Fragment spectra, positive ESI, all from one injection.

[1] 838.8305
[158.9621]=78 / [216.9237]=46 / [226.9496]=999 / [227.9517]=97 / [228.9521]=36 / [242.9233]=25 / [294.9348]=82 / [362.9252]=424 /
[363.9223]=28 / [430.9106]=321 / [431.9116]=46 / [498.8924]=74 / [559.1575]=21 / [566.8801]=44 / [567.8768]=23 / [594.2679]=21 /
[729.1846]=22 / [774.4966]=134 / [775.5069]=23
Probably not a sample metabolite as such: salt cluster ion, C9H8O17F12P2Na7+. Retention 856 s.

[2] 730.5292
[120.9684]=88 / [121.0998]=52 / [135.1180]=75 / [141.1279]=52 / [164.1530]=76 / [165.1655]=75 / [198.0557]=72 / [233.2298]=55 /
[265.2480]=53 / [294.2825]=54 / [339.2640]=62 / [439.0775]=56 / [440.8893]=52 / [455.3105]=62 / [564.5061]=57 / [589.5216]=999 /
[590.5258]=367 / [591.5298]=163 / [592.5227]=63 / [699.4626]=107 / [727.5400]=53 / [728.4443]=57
Tentative composition C40H77NO8P+. Retention 1205 s.
Annotated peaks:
589.5216 = C38H69O4+
564.5061 = C32H71NO4P+
455.3105 = C22H48O7P+
339.2640 = C17H40O4P+
294.2825 = C19H36NO+
198.0557 = C12H8NO2+
165.1655 = C12H21+
141.1279 = C9H17O+
135.1180 = C10H15+
121.0998 = C9H13+
120.9684 = C2H2O4P+

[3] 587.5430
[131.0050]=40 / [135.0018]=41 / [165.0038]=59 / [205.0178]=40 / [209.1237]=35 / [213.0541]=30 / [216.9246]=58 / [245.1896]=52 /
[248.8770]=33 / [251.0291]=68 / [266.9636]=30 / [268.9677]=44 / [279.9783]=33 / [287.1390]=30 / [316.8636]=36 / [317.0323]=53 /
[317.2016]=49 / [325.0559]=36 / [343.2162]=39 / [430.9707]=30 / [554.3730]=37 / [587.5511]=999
Tentative composition C36H72N2NaO2+. This ion alone may not settle the call. Retention 1211 s.

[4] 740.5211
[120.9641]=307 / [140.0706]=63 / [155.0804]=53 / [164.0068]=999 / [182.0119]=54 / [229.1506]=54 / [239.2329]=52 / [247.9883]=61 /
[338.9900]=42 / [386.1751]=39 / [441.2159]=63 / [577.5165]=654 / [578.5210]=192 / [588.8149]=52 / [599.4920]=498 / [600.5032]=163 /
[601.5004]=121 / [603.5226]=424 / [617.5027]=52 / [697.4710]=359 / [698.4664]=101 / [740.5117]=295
C39H76NNaO8P+; most likely C39H76NO8P as [M+Na]+. No structure assigned. Likely class: Glycerophospholipids. Retention 858 s.
Annotated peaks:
740.5117 = C39H76NNaO8P+ precursor
698.4664 = C36H70NNaO8P+ loss of C3H6
697.4710 = C37H71NaO8P+ loss of C2H5N
164.0068 = C2H8NNaO4P+
140.0706 = C7H10NO2+

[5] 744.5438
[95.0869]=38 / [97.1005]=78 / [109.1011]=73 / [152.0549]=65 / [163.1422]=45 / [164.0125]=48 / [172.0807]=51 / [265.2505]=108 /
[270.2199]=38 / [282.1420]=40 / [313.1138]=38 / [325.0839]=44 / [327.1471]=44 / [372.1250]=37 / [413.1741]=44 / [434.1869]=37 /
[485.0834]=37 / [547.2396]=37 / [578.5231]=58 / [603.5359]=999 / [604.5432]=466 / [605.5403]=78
Fragments with one fitting formula: 97.1005 C7H13+. Ranked ion formulas (unconfirmed): C44H74NO8+, score 0.27. Retention 645 s.

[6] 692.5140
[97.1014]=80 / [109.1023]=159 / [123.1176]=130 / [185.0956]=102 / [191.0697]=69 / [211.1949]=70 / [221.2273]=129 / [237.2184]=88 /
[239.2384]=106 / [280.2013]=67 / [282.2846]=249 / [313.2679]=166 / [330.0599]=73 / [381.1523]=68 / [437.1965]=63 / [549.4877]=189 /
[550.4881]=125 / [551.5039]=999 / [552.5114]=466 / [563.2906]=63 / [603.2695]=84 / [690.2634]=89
Fragments with one fitting formula: 123.1176 C9H15+, 109.1023 C8H13+, 97.1014 C7H13+. Retention 653 s.

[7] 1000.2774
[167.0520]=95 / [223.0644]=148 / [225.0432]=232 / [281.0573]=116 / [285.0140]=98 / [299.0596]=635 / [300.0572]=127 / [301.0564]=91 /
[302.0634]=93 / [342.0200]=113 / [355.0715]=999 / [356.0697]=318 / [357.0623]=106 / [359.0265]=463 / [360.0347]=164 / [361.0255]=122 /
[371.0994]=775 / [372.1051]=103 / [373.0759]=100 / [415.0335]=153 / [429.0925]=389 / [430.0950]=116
Reads as siloxane background ion. Retention 813 s.

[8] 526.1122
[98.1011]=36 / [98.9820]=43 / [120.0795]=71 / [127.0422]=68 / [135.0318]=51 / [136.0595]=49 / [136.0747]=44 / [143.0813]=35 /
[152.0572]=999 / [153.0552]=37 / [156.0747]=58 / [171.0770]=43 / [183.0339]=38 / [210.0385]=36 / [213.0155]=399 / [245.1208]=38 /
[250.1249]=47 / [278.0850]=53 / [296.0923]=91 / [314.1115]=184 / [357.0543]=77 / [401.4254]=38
Tentative composition C16H25N5O13P+. This scan alone may not settle the call. Retention 1103 s.
Annotated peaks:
136.0595 = C4H10NO4+
120.0795 = C8H10N+

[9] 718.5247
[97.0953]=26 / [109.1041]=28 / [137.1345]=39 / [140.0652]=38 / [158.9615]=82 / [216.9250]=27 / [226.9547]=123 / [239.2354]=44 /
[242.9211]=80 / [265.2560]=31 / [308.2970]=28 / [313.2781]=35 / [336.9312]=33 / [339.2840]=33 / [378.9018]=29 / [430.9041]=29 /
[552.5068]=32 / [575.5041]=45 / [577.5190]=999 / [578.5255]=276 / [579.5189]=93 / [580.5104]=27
Tentative composition C39H75NO8P+. The selected precursor is its M+2 isotope peak. Retention 1227 s.

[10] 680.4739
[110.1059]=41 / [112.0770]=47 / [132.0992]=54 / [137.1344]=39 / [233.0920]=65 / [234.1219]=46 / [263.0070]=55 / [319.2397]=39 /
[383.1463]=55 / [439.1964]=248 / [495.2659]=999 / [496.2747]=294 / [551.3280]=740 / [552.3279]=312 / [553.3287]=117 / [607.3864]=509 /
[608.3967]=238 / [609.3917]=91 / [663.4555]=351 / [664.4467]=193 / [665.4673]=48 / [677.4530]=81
Tentative composition C42H67NO4P+. Retention 764 s.
Annotated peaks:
664.4467 = C41H63NO4P+ loss of CH4
663.4555 = C42H64O4P+ loss of NH3
607.3864 = C38H56O4P+ loss of C4H11N
552.3279 = C33H47NO4P+
551.3280 = C34H48O4P+
495.2659 = C30H40O4P+
233.0920 = C10H18O4P+

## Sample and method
Organism listed for the study: Colostethus panamansis
MS platform: maXis
Study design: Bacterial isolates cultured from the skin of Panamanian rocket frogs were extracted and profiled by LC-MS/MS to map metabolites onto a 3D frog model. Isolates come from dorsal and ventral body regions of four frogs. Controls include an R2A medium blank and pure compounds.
Extract: ethyl acetate
Setting: ventral skin
Medium: R2A broth
Project: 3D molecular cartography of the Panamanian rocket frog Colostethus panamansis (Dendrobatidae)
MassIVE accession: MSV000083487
